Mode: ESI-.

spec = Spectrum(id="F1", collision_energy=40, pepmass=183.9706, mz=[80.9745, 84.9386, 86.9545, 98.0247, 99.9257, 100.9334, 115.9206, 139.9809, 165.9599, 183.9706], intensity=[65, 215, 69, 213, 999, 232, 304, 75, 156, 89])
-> Likely inorganic or metal-containing ion. It comes off at 551 s.

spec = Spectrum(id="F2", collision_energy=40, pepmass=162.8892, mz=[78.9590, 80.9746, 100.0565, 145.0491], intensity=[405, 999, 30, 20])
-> Likely inorganic or metal-containing ion. The spectrum may be mixed. It comes off at 551 s.

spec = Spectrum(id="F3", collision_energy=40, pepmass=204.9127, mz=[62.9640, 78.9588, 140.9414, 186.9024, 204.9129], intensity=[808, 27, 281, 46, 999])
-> Likely inorganic or metal-containing ion. It comes off at 551 s.

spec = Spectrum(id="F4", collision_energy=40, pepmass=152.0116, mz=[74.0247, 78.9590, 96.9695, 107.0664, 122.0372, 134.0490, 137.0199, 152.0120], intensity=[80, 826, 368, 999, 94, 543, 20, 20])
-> Ion formula C3H7NO4P-; adduct and structure open. A better scan would help confirm this. The spectrum may be mixed. It comes off at 551 s.

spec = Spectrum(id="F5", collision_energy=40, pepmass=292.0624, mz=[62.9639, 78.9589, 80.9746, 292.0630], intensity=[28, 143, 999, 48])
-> Candidate ion formulas, none certain: C7H19NO7PS- (94% of fragment height). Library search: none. It comes off at 552 s.

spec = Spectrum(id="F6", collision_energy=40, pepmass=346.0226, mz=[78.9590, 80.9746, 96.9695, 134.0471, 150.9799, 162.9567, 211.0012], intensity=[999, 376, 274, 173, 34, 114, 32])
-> Likely inorganic or metal-containing ion. The spectrum may be mixed. It comes off at 552 s.

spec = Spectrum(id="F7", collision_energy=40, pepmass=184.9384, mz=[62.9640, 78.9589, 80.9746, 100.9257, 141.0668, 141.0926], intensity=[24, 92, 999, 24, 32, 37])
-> Likely inorganic or metal-containing ion. It comes off at 553 s.

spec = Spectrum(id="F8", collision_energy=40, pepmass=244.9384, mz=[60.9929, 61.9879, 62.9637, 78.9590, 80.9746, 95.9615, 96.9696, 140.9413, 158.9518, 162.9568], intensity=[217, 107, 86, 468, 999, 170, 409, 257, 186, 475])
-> Likely inorganic or metal-containing ion. It comes off at 553 s.

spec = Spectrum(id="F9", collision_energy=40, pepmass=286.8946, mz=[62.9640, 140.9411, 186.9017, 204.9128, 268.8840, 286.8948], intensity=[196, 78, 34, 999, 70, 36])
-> Likely inorganic or metal-containing ion. It comes off at 554 s.

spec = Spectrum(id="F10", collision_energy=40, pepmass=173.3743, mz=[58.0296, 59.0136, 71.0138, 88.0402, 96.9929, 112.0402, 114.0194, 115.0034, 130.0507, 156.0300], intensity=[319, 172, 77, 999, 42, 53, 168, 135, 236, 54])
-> No formula scored well. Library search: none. It comes off at 555 s.

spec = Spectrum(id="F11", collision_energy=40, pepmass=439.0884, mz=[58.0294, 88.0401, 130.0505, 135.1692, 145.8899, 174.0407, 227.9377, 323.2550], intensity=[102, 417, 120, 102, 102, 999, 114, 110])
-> No formula scored well. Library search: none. It comes off at 555 s.

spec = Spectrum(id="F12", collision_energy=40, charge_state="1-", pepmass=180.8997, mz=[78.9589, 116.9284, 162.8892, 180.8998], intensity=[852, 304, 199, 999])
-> Likely inorganic or metal-containing ion. It comes off at 555 s.

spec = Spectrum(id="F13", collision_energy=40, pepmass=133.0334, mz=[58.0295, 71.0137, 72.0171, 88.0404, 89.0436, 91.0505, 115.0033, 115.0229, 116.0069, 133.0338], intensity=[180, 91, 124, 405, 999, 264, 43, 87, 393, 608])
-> Ion formula C4H6NO4-; adduct and structure open. What was isolated is the M+1 isotope of that ion. It comes off at 556 s.

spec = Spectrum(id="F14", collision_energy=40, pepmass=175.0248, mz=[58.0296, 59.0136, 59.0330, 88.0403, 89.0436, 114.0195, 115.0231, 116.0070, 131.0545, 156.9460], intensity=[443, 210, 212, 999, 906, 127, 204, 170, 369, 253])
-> Tentative composition C6H7O6-. Some main peaks are unassigned, so the spectrum may be mixed. The spectrum may be mixed. It comes off at 556 s.

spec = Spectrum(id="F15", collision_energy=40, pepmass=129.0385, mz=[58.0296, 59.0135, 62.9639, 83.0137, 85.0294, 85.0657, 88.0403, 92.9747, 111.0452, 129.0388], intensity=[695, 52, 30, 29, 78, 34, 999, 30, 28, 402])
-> Tentative composition C5H6NO3-. What was isolated is the M+1 isotope of that ion. The spectrum may be mixed. It comes off at 557 s.

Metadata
Mass spectrometer: Thermo Q Exactive HF-X Orbitrap
Study design: Untargeted metabolomics of mouse cortex and hippocampus compares normal daily sleep, rebound sleep after gentle sleep deprivation, and sickness sleep after LPS injection. All samples were collected at the same time of day to remove circadian effects.
Sample metadata: method: data-dependent MS/MS, negative mode; run type: pooled QC; material: Brain; chromatography: HILIC; SeQuant ZIC- pHILIC (150 x 2.1mm,5um)
Study: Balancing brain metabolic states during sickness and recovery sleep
